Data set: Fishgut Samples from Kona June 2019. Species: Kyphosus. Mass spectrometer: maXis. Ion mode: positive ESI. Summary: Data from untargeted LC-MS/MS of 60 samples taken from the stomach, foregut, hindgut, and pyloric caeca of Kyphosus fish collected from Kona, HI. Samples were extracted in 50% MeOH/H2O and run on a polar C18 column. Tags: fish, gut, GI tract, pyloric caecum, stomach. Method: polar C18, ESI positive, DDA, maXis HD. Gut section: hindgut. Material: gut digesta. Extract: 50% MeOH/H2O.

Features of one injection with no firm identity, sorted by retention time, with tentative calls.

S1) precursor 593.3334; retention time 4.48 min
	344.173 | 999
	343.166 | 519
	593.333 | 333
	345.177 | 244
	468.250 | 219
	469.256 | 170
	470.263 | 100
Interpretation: Likely formula C33H44N4O6 ([M+H]+, ion C33H45N4O6+). Likely class: Tetrapyrroles and derivatives. (p = 0.73).
Chance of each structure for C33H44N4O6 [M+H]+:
  16% CCC1=C(C)C(Cc2[nH]c(C=C3N=C(CC4NC(=O)C(C)C4CC)C(C)=C3CCC(=O)O)c(CCC(=O)O)c2C)NC1=O (in silico)
  84% none of these

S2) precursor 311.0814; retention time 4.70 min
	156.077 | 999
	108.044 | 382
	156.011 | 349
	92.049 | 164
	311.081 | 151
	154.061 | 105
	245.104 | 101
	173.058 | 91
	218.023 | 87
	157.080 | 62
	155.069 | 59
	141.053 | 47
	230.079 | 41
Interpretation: [M+H]+ of C12H14N4O4S, probably Sulfadimethoxine, COc1cc(NS(=O)(=O)c2ccc(N)cc2)nc(OC)n1. (p = 0.79).
Chance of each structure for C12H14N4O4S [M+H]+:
  79% Sulfadimethoxine, COc1cc(NS(=O)(=O)c2ccc(N)cc2)nc(OC)n1
  9% sulphamoprine, COc1cc(OC)nc(NS(=O)(=O)c2ccc(N)cc2)n1
  5% Sulfadoxine, COc1ncnc(NS(=O)(=O)c2ccc(N)cc2)c1OC
  7% none of these

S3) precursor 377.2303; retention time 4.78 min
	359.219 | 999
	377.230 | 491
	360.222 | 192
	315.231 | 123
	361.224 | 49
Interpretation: Tentatively dinoprost, CCCCCC(O)C=CC1C(O)CC(O)C1CC=CCCCC(=O)O (C20H34O5, [M+Na]+). Likely class: Fatty Acyls. (p = 0.65).
Chance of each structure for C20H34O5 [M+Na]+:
  65% dinoprost, CCCCCC(O)C=CC1C(O)CC(O)C1CC=CCCCC(=O)O
  5% 5-F2c-IsoP, CCCCCC=CCC1C(O)CC(O)C1C=CC(O)CCCC(=O)O
  4% CCCCCC1C(=O)CC(O)C1C=CC(O)CCCCCCC(=O)O
  4% CCC(O)C=CC1C(O)CC(O)C1CC=CCCCCCCC(=O)O
  22% none of these

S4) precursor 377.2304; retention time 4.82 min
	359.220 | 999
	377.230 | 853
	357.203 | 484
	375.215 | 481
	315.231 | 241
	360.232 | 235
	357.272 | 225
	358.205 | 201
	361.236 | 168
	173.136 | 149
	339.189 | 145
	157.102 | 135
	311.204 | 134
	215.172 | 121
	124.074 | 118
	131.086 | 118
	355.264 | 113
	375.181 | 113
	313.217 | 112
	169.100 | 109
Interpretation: Likely formula C20H34O5 ([M+Na]+, ion C20H34NaO5+).

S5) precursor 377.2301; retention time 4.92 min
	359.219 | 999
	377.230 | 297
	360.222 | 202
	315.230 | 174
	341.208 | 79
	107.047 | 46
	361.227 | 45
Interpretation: Tentatively dinoprost, CCCCCC(O)C=CC1C(O)CC(O)C1CC=CCCCC(=O)O (C20H34O5, [M+Na]+). Likely class: Fatty Acyls. (p = 0.66).
Chance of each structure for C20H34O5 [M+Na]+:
  66% dinoprost, CCCCCC(O)C=CC1C(O)CC(O)C1CC=CCCCC(=O)O
  5% 5-F2c-IsoP, CCCCCC=CCC1C(O)CC(O)C1C=CC(O)CCCC(=O)O
  4% CCCCCC1C(=O)CC(O)C1C=CC(O)CCCCCCC(=O)O
  4% CCC(O)C=CC1C(O)CC(O)C1CC=CCCCCCCC(=O)O
  21% none of these

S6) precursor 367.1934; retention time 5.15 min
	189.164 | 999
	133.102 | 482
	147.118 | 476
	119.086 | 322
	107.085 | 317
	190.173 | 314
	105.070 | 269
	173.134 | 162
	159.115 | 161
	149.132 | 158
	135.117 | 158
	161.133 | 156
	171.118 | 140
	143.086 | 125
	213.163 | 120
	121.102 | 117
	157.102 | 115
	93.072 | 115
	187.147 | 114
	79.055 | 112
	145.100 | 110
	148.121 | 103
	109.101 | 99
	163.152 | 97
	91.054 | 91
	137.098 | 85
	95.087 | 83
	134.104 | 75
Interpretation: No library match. No formula scored well. Fragments with one fitting formula: 119.086 C9H11+, 107.085 C8H11+, 105.070 C8H9+.

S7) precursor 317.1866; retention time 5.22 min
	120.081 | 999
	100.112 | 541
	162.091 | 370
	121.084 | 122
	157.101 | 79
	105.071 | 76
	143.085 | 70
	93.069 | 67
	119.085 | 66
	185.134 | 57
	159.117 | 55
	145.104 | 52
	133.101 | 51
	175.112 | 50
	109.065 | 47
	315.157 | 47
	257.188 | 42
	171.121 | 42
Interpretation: Tentative composition C18H25N2O3+. (p = 0.59)

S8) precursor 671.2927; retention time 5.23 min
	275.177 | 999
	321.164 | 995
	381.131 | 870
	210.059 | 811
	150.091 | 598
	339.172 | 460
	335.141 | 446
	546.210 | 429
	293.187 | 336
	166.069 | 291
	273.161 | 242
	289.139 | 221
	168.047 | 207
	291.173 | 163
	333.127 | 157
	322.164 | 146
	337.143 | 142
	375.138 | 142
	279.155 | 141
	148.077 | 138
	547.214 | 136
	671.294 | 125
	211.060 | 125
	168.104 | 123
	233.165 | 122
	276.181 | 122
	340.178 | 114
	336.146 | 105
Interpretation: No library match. No formula scored well. Fragments with one fitting formula: 150.091 C9H12NO+.

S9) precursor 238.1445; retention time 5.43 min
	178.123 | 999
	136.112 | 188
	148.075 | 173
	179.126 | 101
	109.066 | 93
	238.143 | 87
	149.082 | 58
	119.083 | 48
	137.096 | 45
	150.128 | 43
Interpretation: Likely formula C13H19NO3 ([M+H]+, ion C13H20NO3+). (p = 0.86)

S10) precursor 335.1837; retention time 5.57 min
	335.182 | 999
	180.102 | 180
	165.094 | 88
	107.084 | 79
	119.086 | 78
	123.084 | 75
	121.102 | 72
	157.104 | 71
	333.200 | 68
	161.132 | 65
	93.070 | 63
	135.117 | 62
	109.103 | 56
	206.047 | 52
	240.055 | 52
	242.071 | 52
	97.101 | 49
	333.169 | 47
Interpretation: Tentative composition C17H28NaO5+.

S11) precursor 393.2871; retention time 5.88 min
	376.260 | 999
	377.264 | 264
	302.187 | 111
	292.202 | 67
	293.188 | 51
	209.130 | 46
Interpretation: Tentatively CC(C)(C)C(=O)Nc1cc(NC(=O)C(C)(C)C)cc(NC(=O)C(C)(C)C)c1 (C21H33N3O3, [M+NH4]+). (p = 0.67).
Chance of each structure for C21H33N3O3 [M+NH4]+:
  67% CC(C)(C)C(=O)Nc1cc(NC(=O)C(C)(C)C)cc(NC(=O)C(C)(C)C)c1
  5% N-[3,5-bis(2-methylbutanoylamino)phenyl]-2-methylbutanamide, CCC(C)C(=O)Nc1cc(NC(=O)C(C)CC)cc(NC(=O)C(C)CC)c1
  28% none of these

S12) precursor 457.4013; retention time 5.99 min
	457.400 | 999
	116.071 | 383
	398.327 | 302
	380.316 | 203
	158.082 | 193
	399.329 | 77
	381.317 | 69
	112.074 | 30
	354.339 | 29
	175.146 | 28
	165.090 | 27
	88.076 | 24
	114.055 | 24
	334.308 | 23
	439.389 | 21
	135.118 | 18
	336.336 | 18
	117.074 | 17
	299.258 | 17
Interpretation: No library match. Formula candidates: C26H53N2O4+, score 0.63. Top candidate: [M+H]+ of C26H52N2O4. Neutral losses: C3H9N to 398.327. Fragments with one fitting formula: 158.082 C7H12NO3+, 116.071 C5H10NO2+, 88.076 C4H10NO+.

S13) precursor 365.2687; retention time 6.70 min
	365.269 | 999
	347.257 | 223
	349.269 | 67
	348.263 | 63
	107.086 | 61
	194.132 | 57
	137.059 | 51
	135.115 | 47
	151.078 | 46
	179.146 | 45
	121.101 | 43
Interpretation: Likely formula C22H36O4 ([M+H]+, ion C22H37O4+). (p = 0.70)

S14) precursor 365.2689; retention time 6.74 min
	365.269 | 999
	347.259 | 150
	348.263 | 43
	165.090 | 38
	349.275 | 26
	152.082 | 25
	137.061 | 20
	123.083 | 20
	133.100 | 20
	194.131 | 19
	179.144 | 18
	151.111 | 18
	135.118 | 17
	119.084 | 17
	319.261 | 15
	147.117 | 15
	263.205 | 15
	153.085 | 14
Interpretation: Ion formula C22H37O4+; adduct and structure open. This scan alone may not settle the call. (p = 0.94)

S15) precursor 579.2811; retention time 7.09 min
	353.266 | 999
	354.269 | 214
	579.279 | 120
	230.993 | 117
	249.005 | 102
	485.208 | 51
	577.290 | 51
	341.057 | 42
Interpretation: Likely the lipid SQMG 16:0 (C25H48O11S, [M+Na]+). (p = 0.74)
